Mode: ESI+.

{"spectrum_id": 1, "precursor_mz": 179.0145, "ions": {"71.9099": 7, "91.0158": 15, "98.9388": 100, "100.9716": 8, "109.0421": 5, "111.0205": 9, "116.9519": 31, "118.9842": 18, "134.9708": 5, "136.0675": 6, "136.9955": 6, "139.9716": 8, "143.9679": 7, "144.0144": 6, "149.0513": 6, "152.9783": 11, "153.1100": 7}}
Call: Reads as inorganic or metal-containing ion. A better scan would help confirm this. Confidence 0.78. tR 0.3 min.

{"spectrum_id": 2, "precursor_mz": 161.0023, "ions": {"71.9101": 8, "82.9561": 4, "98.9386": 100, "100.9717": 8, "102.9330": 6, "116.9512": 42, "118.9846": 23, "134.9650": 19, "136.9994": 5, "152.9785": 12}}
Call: Reads as inorganic or metal-containing ion. Confidence 0.80. tR 0.3 min.

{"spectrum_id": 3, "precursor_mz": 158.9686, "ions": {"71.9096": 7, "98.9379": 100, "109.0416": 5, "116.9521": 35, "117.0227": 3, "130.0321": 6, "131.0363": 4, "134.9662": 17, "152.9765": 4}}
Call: Reads as inorganic or metal-containing ion. Confidence 0.80. tR 0.4 min.

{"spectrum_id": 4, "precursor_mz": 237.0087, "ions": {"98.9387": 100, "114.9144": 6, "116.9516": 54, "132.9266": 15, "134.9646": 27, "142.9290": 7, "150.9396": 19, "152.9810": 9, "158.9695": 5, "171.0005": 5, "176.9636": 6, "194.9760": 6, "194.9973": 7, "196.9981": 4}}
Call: Reads as inorganic or metal-containing ion. Confidence 0.80. tR 0.4 min.

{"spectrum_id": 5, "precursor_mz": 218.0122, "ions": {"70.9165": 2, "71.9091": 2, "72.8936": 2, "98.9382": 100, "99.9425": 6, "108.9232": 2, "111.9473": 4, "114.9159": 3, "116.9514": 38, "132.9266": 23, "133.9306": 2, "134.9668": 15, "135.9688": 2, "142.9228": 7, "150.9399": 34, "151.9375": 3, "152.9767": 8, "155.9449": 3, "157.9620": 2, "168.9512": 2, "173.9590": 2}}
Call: Reads as inorganic or metal-containing ion. Confidence 0.80. tR 0.6 min.

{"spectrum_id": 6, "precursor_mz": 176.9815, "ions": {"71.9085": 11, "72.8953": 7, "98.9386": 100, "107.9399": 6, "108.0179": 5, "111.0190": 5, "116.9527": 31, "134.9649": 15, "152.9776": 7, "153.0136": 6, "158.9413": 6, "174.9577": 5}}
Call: Reads as inorganic or metal-containing ion. Confidence 0.80. tR 0.7 min.

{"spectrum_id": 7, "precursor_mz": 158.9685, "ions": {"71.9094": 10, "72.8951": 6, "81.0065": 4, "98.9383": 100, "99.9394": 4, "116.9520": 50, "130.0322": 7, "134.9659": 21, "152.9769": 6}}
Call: Reads as inorganic or metal-containing ion. Confidence 0.80. tR 0.9 min.

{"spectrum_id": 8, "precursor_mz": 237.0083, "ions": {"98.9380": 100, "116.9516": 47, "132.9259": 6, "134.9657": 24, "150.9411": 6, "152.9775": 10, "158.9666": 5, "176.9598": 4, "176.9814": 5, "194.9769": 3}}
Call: Reads as inorganic or metal-containing ion. Confidence 0.80. tR 1.0 min.

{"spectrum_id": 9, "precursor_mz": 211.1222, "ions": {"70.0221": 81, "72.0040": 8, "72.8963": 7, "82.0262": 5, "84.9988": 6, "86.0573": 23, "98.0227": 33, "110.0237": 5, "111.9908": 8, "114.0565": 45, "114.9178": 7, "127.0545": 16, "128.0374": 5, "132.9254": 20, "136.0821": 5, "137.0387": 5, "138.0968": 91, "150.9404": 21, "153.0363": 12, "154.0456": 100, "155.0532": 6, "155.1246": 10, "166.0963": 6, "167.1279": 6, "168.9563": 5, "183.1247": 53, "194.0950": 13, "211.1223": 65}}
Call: Neutral losses: NH3 to 194.0950. tR 1.2 min.

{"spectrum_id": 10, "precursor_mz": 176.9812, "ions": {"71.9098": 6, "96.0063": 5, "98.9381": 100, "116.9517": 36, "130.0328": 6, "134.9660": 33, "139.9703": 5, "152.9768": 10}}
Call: Reads as inorganic or metal-containing ion. Confidence 0.80. tR 1.3 min.

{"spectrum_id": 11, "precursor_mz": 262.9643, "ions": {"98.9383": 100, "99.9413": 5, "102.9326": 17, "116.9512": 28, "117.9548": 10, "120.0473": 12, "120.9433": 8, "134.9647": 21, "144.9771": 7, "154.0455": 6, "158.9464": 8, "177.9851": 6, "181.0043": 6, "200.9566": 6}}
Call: Reads as inorganic or metal-containing ion. Confidence 0.80. tR 1.4 min.

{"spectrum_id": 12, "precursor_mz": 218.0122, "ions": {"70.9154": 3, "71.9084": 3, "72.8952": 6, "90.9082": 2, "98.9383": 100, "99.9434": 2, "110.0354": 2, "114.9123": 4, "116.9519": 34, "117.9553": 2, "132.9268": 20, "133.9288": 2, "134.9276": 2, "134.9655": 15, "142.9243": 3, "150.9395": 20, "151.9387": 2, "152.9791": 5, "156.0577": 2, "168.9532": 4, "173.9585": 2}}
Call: Reads as inorganic or metal-containing ion. Confidence 0.80. tR 1.5 min.

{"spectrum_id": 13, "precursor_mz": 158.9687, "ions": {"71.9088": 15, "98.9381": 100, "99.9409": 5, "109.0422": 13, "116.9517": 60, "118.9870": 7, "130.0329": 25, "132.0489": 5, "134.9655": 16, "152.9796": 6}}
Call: Reads as inorganic or metal-containing ion. Confidence 0.80. tR 1.5 min.

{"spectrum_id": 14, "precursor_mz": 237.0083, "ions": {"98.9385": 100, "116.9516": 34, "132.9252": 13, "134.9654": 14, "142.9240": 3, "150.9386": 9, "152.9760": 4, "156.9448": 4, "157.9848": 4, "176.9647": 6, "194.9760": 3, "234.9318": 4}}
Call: Reads as inorganic or metal-containing ion. Confidence 0.80. tR 1.7 min.

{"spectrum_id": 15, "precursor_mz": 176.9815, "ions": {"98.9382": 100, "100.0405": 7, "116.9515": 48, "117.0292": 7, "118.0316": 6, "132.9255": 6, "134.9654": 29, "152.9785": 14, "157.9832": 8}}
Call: Reads as inorganic or metal-containing ion. Confidence 0.80. tR 1.9 min.

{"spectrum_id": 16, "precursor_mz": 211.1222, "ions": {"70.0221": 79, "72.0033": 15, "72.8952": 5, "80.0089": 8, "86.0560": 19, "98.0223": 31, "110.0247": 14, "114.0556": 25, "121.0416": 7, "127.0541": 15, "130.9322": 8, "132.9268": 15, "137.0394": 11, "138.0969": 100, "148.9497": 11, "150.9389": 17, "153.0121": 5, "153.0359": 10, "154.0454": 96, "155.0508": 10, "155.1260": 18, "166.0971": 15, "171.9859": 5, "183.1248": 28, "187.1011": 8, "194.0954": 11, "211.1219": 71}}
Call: Neutral losses: NH3 to 194.0954. tR 1.9 min.

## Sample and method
MS platform: impact HD
Study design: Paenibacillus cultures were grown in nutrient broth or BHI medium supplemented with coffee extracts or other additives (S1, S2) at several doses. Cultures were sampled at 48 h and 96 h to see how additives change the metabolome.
Run type: blank
Title: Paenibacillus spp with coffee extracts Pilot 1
Keywords: Paenibacillus, Coffee
